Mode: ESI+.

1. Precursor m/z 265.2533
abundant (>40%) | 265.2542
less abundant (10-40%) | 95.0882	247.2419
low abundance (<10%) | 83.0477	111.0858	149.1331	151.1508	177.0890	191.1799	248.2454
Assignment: Ion formula probably C18H33O+. tR 470 s.

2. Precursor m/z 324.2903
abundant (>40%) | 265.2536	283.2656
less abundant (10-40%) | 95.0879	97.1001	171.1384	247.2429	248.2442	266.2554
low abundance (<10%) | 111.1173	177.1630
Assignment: Composition C20H38NO2+; not identified further. This scan alone may not settle the call. Confidence 0.97. tR 470 s.
Assigned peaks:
m/z 265.2536 C18H33O+ (C2H5NO lost)
m/z 247.2429 C18H31+ (C2H7NO2 lost)
m/z 177.1630 C13H21+
m/z 171.1384 C10H19O2+
m/z 111.1173 C8H15+
m/z 97.1001 C7H13+

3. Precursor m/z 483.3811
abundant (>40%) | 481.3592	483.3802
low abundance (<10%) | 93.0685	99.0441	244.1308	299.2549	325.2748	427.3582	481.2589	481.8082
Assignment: Ion formula probably C30H52NaO3+. This scan alone may not settle the call. tR 470 s.

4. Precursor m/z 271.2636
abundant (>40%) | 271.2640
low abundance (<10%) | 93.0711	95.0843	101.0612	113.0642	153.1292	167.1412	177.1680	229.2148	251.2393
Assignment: Composition C17H35O2+; not identified further. This scan alone may not settle the call. tR 471 s.

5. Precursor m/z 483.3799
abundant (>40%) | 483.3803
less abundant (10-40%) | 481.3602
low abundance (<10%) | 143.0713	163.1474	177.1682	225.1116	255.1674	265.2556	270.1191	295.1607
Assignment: Ion formula probably C30H52NaO3+. tR 471 s.

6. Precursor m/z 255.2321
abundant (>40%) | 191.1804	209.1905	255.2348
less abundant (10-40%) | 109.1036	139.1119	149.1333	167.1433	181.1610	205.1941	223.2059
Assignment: Mass differences fit CH4O to 223.2059, C2H6O to 209.1905. tR 471 s.

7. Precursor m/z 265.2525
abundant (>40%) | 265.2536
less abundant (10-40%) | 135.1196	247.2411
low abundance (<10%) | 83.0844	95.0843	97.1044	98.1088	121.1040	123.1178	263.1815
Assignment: Composition C18H33O+; not identified further. tR 472 s.

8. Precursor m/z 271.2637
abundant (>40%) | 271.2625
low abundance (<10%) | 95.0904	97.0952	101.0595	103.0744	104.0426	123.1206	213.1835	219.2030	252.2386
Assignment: Ion formula probably C17H35O2+. tR 474 s.

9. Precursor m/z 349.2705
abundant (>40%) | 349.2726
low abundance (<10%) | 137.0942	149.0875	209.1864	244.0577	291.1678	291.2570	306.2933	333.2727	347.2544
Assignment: Ion formula probably C22H37O3+. This scan alone may not settle the call. tR 474 s.

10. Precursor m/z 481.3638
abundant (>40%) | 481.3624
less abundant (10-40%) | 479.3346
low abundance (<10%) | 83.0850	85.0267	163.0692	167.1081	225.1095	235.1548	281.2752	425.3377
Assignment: By mass alone: 83.0850 C6H11+. tR 475 s.

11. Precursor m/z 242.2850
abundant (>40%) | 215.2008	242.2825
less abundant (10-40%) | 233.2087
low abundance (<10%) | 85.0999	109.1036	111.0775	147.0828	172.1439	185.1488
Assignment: Composition C16H36N+; not identified further. This scan alone may not settle the call. tR 476 s.

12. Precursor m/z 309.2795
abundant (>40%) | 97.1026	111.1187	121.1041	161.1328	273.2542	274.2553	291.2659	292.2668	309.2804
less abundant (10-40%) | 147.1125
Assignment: Ion formula probably C20H37O2+. Much of the strong signal is not assigned to this ion. tR 477 s.

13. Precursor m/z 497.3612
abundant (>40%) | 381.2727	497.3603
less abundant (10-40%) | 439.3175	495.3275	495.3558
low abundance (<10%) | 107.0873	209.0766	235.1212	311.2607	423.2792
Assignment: Composition C30H50NaO4+; not identified further. This scan alone may not settle the call. tR 477 s.

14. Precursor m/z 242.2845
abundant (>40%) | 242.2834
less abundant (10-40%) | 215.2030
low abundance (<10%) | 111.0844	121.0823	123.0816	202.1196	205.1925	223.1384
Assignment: Ion formula probably C16H36N+. tR 477 s.

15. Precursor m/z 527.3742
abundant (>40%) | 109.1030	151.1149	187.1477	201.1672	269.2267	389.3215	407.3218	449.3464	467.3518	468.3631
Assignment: Ion formula probably C33H51O5+. Much of the strong signal is not assigned to this ion. tR 478 s.

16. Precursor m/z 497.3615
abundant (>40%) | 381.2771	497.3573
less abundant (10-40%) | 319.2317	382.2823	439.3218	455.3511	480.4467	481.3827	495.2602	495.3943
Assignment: Ion formula probably C32H49O4+. tR 479 s.

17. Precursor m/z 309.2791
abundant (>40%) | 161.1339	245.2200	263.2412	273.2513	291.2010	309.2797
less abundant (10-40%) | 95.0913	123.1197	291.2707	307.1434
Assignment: Ion formula probably C20H37O2+. Much of the strong signal is not assigned to this ion. tR 480 s.

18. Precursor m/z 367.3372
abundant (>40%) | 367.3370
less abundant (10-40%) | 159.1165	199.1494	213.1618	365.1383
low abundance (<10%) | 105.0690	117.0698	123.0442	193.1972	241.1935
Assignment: Composition C27H43+; not identified further. This scan alone may not settle the call. tR 480 s.

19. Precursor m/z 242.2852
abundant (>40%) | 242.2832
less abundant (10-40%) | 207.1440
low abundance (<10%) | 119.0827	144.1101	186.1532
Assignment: Ion formula probably C16H36N+. This scan alone may not settle the call. tR 480 s.

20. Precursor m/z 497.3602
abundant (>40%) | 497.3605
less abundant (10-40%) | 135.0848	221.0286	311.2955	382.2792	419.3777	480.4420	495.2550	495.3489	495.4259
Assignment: Ion formula probably C30H50NaO4+. This scan alone may not settle the call. tR 480 s.

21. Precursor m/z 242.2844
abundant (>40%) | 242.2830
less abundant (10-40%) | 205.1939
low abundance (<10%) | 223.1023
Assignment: Composition C16H36N+; not identified further. This scan alone may not settle the call. tR 481 s.

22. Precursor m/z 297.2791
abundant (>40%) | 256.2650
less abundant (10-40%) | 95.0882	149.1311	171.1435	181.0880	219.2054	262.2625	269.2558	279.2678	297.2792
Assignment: C19H37O2+; most likely C19H36O2 as [M+H]+. No structure assigned. Much of the strong signal is not assigned to this ion. tR 481 s.

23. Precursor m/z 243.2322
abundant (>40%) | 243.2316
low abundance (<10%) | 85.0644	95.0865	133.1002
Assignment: C15H31O2+; most likely C15H30O2 as [M+H]+. No structure assigned. Confidence 0.87. tR 484 s.
Possible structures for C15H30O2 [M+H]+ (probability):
7(14)-Farnesene-9,12-diol, C=C(CCCC(C)CC)CC(O)CC(C)CO, p=0.07
[(2R,3R)-3-dodecyloxiran-2-yl]methanol, CCCCCCCCCCCCC1OC1CO, p=0.03
other, p=0.90
Assigned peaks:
m/z 243.2316 C15H31O2+ (precursor)
m/z 95.0865 C7H11+
m/z 85.0644 C5H9O+

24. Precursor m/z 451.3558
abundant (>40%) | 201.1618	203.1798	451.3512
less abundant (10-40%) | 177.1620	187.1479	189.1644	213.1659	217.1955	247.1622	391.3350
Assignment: Mass differences fit C2H4O2 to 391.3350. tR 485 s.

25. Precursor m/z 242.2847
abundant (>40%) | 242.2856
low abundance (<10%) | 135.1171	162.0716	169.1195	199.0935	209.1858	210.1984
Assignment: Ion formula probably C16H36N+. tR 487 s.

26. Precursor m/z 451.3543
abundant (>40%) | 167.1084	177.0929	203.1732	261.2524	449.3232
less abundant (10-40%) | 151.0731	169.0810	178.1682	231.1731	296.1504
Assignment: Composition C31H47O2+; not identified further. This scan alone may not settle the call. Much of the strong signal is not assigned to this ion. tR 487 s.

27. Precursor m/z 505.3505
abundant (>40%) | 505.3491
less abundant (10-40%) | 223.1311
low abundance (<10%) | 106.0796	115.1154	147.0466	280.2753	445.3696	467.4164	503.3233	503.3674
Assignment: Ion formula probably C30H49O6+. tR 487 s.

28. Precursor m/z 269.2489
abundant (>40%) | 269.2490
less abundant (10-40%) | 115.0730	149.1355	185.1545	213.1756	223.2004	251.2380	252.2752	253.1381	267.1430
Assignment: Composition C17H33O2+; not identified further. This scan alone may not settle the call. tR 487 s.

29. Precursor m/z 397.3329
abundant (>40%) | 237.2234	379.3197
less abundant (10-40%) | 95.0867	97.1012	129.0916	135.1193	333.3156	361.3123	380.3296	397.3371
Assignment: Ion formula probably C24H45O4+. Confidence 0.60. tR 488 s.
Assigned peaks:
m/z 379.3197 C24H43O3+ (H2O lost)
m/z 361.3123 C24H41O2+ (2 H2O lost)
m/z 333.3156 C23H41O+ (CH2O2 + H2O lost)
m/z 129.0916 C7H13O2+
m/z 97.1012 C7H13+
m/z 95.0867 C7H11+

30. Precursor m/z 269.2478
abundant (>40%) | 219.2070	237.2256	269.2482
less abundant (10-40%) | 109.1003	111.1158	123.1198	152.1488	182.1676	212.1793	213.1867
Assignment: Ion formula probably C17H33O2+. tR 488 s.

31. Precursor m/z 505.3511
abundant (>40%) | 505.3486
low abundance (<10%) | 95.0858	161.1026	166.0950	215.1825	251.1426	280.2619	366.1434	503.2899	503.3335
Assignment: Ion formula probably C30H49O6+. This scan alone may not settle the call. tR 489 s.

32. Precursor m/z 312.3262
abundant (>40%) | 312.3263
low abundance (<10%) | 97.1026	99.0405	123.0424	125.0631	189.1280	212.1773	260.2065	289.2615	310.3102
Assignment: Ion formula probably C20H42NO+. tR 489 s.

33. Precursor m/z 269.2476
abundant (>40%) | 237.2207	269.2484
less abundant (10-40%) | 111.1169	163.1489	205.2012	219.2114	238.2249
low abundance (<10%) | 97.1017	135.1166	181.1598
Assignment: Composition C17H33O2+; not identified further. Class: Fatty Acyls. Confidence 1.00. tR 491 s.
Assigned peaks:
m/z 269.2484 C17H33O2+ (precursor)
m/z 237.2207 C16H29O+ (CH4O lost)
m/z 219.2114 C16H27+ (CH6O2 lost)
m/z 181.1598 C12H21O+ (C5H12O lost)
m/z 135.1166 C10H15+
m/z 111.1169 C8H15+
m/z 97.1017 C7H13+

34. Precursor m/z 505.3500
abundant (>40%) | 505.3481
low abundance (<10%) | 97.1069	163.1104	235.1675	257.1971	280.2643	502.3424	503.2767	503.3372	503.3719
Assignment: Ion formula probably C30H49O6+. This scan alone may not settle the call. tR 491 s.

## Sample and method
Sample origin: Homo sapiens
MS platform: maXis
Preparation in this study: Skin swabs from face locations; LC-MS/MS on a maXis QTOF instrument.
Material: facial skin swab
Time: day 1, 0 hours after first use
Treatment: Colgate facial cleanser
Dataset: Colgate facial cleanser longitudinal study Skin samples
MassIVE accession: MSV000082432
